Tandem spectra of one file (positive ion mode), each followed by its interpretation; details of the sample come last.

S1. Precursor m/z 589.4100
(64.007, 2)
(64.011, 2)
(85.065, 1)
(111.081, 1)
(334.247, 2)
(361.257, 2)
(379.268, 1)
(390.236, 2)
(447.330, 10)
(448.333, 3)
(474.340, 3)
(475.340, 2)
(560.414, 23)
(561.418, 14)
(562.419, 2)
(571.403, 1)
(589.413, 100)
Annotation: Best ion formula, uncertain: C30H55N5NaO5+. What was isolated is the M+1 isotope of that ion. Confidence 0.61. Retention time: 5.7 min.

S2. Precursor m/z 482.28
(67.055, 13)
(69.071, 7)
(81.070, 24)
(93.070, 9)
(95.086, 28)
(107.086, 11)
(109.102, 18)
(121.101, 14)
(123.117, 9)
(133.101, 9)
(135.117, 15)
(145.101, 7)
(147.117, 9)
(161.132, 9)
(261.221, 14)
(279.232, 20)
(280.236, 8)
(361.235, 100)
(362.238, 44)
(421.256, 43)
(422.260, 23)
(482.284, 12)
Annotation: By mass alone: 109.102 C8H13+, 107.086 C8H11+, 95.086 C7H11+, 93.070 C7H9+, 81.070 C6H9+, 69.071 C5H9+, 67.055 C5H7+. No formula scored well. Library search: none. Retention time: 5.6 min.

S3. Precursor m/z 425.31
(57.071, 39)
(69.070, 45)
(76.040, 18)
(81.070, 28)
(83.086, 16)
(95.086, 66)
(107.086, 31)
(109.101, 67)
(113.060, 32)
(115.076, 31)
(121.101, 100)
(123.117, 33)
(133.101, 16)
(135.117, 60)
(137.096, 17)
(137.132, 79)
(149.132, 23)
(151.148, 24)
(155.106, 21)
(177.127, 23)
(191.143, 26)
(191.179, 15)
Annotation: Best ion formula, uncertain: C24H42NO5+. What was isolated is the M+1 isotope of that ion. Confidence 0.54. Retention time: 5.8 min.

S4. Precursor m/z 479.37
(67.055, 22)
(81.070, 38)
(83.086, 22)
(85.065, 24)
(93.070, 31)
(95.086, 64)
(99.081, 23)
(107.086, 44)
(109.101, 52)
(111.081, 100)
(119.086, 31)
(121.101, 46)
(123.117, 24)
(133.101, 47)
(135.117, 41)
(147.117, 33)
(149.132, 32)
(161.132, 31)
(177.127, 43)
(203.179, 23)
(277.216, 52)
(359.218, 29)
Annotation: By mass alone: 119.086 C9H11+, 111.081 C7H11O+, 109.101 C8H13+, 107.086 C8H11+, 99.081 C6H11O+, 95.086 C7H11+, 93.070 C7H9+, 85.065 C5H9O+, 83.086 C6H11+, 81.070 C6H9+, 67.055 C5H7+. No formula scored well. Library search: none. Retention time: 5.7 min.

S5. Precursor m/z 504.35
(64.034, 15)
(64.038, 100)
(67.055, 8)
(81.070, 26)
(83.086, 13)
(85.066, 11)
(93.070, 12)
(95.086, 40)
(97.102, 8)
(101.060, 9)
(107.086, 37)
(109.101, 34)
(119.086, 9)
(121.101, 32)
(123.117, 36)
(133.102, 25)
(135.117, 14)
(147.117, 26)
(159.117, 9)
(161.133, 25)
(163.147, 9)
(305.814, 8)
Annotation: By mass alone: 119.086 C9H11+, 109.101 C8H13+, 107.086 C8H11+, 101.060 C5H9O2+, 97.102 C7H13+, 95.086 C7H11+, 93.070 C7H9+, 85.066 C5H9O+, 83.086 C6H11+, 81.070 C6H9+, 67.055 C5H7+. No formula scored well. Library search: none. Retention time: 5.6 min.

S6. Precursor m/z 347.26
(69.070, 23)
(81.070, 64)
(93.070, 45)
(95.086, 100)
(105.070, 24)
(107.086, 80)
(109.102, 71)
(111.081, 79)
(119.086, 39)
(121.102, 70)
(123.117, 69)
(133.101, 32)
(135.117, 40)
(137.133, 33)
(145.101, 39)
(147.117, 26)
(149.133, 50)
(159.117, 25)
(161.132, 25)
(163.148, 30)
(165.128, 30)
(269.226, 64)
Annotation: By mass alone: 165.128 C11H17O+, 163.148 C12H19+, 137.133 C10H17+, 119.086 C9H11+, 111.081 C7H11O+, 109.102 C8H13+, 107.086 C8H11+, 105.070 C8H9+, 95.086 C7H11+, 93.070 C7H9+, 81.070 C6H9+, 69.070 C5H9+. No formula scored well. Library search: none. Retention time: 5.6 min.

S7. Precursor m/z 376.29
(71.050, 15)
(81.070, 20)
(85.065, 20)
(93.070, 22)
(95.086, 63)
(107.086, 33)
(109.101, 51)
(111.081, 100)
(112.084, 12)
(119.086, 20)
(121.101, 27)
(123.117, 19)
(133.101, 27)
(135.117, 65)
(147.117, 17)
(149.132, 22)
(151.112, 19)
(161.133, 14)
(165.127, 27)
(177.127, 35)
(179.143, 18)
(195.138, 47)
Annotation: By mass alone: 119.086 C9H11+, 111.081 C7H11O+, 109.101 C8H13+, 107.086 C8H11+, 95.086 C7H11+, 93.070 C7H9+, 85.065 C5H9O+, 81.070 C6H9+, 71.050 C4H7O+. No formula scored well. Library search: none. Retention time: 5.7 min.

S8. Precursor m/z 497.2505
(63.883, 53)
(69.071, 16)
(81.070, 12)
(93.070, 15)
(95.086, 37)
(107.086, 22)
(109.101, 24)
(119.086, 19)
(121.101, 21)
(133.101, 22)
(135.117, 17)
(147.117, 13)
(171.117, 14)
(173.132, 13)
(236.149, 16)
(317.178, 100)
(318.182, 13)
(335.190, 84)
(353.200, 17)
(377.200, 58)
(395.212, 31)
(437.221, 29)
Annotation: By mass alone: 173.132 C13H17+, 171.117 C13H15+, 119.086 C9H11+, 109.101 C8H13+, 107.086 C8H11+, 95.086 C7H11+, 93.070 C7H9+, 81.070 C6H9+, 69.071 C5H9+. No formula scored well. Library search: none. Retention time: 5.6 min.

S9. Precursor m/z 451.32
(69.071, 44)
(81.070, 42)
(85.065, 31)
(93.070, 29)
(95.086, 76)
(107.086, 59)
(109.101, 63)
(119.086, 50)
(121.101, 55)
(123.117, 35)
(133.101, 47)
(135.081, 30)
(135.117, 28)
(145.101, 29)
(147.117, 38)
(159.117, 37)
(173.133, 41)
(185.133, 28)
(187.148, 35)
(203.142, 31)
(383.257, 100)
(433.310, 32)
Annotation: By mass alone: 173.133 C13H17+, 135.081 C9H11O+, 119.086 C9H11+, 109.101 C8H13+, 107.086 C8H11+, 95.086 C7H11+, 93.070 C7H9+, 85.065 C5H9O+, 81.070 C6H9+, 69.071 C5H9+. No formula scored well. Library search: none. Retention time: 5.7 min.

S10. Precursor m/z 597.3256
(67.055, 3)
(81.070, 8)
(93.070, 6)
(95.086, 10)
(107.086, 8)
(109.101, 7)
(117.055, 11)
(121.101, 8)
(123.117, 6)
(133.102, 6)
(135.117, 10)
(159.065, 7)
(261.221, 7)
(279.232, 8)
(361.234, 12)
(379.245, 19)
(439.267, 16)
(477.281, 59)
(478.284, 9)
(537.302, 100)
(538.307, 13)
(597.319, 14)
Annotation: By mass alone: 117.055 C5H9O3+, 109.101 C8H13+, 107.086 C8H11+, 95.086 C7H11+, 93.070 C7H9+, 81.070 C6H9+. No formula scored well. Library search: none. Retention time: 5.8 min.

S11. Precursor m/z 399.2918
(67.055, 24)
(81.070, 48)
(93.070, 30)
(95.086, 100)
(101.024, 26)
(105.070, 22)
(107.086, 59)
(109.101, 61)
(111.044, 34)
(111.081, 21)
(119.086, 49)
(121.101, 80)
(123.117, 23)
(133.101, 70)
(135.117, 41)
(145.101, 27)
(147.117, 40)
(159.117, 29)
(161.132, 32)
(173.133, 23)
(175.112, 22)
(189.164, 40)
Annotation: By mass alone: 173.133 C13H17+, 119.086 C9H11+, 111.081 C7H11O+, 111.044 C6H7O2+, 109.101 C8H13+, 107.086 C8H11+, 105.070 C8H9+, 101.024 C4H5O3+, 95.086 C7H11+, 93.070 C7H9+, 81.070 C6H9+, 67.055 C5H7+. No formula scored well. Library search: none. Retention time: 5.7 min.

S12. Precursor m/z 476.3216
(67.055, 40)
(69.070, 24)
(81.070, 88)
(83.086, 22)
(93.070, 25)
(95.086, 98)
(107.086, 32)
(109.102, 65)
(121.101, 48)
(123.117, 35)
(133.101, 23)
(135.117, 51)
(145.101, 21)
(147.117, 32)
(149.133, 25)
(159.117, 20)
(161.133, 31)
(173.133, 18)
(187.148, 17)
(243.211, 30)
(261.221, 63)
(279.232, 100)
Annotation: By mass alone: 173.133 C13H17+, 109.102 C8H13+, 107.086 C8H11+, 95.086 C7H11+, 93.070 C7H9+, 83.086 C6H11+, 81.070 C6H9+, 69.070 C5H9+, 67.055 C5H7+. No formula scored well. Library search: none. Retention time: 5.6 min.

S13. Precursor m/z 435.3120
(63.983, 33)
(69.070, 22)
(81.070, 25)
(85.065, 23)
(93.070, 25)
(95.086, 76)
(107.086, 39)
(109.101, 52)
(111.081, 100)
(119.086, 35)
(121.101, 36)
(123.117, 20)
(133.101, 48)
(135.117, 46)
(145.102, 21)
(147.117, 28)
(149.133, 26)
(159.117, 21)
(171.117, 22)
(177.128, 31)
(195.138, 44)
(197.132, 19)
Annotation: By mass alone: 171.117 C13H15+, 119.086 C9H11+, 111.081 C7H11O+, 109.101 C8H13+, 107.086 C8H11+, 95.086 C7H11+, 93.070 C7H9+, 85.065 C5H9O+, 81.070 C6H9+, 69.070 C5H9+. No formula scored well. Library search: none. Retention time: 5.8 min.

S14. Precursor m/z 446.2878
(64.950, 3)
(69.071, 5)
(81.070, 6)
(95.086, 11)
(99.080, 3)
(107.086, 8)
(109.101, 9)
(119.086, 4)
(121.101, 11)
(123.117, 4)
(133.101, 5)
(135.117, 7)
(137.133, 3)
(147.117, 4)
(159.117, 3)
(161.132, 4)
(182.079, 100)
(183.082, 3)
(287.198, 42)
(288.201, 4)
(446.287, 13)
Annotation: By mass alone: 109.101 C8H13+, 107.086 C8H11+, 95.086 C7H11+, 81.070 C6H9+, 69.071 C5H9+. No formula scored well. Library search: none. Retention time: 5.8 min.

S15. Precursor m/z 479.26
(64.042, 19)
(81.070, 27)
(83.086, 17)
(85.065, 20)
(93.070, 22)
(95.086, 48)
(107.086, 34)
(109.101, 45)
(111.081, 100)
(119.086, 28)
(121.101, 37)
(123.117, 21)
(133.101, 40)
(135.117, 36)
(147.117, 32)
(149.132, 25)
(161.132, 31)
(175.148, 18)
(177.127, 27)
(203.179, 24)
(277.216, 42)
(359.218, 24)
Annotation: By mass alone: 119.086 C9H11+, 111.081 C7H11O+, 109.101 C8H13+, 107.086 C8H11+, 95.086 C7H11+, 93.070 C7H9+, 85.065 C5H9O+, 83.086 C6H11+, 81.070 C6H9+. No formula scored well. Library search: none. Retention time: 5.7 min.

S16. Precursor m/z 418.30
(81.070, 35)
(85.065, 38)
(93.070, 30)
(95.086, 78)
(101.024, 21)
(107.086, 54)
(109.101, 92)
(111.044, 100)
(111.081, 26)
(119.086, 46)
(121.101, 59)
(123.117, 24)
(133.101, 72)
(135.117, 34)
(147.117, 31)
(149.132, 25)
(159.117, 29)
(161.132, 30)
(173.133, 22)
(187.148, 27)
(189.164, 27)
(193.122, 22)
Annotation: By mass alone: 173.133 C13H17+, 119.086 C9H11+, 111.081 C7H11O+, 111.044 C6H7O2+, 109.101 C8H13+, 107.086 C8H11+, 101.024 C4H5O3+, 95.086 C7H11+, 93.070 C7H9+, 85.065 C5H9O+, 81.070 C6H9+. No formula scored well. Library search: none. Retention time: 5.7 min.

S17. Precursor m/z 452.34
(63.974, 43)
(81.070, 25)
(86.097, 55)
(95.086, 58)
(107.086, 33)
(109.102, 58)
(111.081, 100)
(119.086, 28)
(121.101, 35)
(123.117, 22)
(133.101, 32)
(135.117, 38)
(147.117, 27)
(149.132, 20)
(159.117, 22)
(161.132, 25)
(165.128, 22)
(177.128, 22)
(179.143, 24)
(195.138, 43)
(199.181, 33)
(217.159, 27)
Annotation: By mass alone: 165.128 C11H17O+, 119.086 C9H11+, 111.081 C7H11O+, 109.102 C8H13+, 107.086 C8H11+, 95.086 C7H11+, 86.097 C5H12N+, 81.070 C6H9+. Often a marker: 86.097 (leucine or isoleucine immonium); isomers are possible. No formula scored well. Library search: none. Retention time: 5.7 min.

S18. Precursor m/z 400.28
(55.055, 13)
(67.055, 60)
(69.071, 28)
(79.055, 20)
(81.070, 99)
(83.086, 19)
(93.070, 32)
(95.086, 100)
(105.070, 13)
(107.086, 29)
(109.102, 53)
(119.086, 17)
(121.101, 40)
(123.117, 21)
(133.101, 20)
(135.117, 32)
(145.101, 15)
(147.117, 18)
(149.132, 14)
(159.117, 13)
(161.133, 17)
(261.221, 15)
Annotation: By mass alone: 119.086 C9H11+, 109.102 C8H13+, 107.086 C8H11+, 105.070 C8H9+, 95.086 C7H11+, 93.070 C7H9+, 83.086 C6H11+, 81.070 C6H9+, 79.055 C6H7+, 69.071 C5H9+, 67.055 C5H7+, 55.055 C4H7+. No formula scored well. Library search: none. Retention time: 5.6 min.

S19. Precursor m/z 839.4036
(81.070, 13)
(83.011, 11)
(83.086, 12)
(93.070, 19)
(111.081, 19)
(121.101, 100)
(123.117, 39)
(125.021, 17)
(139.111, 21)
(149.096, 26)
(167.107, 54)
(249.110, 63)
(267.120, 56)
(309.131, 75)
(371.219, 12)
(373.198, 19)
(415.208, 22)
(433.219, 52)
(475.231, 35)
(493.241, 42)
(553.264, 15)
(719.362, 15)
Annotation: By mass alone: 111.081 C7H11O+, 93.070 C7H9+, 83.086 C6H11+, 81.070 C6H9+. No formula scored well. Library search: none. Retention time: 5.8 min.

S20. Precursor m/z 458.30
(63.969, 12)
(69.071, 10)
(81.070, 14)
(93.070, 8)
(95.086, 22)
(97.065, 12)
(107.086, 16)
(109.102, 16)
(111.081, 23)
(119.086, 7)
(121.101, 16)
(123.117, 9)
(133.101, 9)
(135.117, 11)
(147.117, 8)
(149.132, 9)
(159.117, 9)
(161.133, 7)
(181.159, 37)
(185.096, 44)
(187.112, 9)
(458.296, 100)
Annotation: By mass alone: 119.086 C9H11+, 111.081 C7H11O+, 109.102 C8H13+, 107.086 C8H11+, 97.065 C6H9O+, 95.086 C7H11+, 93.070 C7H9+, 81.070 C6H9+, 69.071 C5H9+. No formula scored well. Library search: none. Retention time: 5.7 min.

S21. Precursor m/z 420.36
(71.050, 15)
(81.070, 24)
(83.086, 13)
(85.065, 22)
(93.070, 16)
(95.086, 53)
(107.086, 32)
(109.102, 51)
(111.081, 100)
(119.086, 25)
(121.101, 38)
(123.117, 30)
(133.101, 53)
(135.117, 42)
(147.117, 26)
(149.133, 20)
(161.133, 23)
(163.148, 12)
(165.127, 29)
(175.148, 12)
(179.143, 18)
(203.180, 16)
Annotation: By mass alone: 163.148 C12H19+, 119.086 C9H11+, 111.081 C7H11O+, 109.102 C8H13+, 107.086 C8H11+, 95.086 C7H11+, 93.070 C7H9+, 85.065 C5H9O+, 83.086 C6H11+, 81.070 C6H9+, 71.050 C4H7O+. No formula scored well. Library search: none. Retention time: 5.9 min.

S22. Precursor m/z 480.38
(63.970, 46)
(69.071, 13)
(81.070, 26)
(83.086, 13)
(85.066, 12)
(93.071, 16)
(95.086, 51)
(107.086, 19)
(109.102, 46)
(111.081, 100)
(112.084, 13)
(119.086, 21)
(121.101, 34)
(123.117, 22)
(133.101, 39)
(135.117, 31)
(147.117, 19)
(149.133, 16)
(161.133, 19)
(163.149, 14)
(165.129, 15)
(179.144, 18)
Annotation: By mass alone: 163.149 C12H19+, 119.086 C9H11+, 111.081 C7H11O+, 109.102 C8H13+, 107.086 C8H11+, 95.086 C7H11+, 93.071 C7H9+, 85.066 C5H9O+, 83.086 C6H11+, 81.070 C6H9+, 69.071 C5H9+. No formula scored well. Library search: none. Retention time: 5.9 min.

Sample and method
Sample origin: Euphorbiaceae
Mass spectrometer: Q-Exactive Plus
Preparation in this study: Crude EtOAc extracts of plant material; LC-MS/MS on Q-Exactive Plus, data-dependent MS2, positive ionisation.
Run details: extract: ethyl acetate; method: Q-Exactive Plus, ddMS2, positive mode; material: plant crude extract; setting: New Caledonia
Project: New Caledonian Euphorbiaceae part2
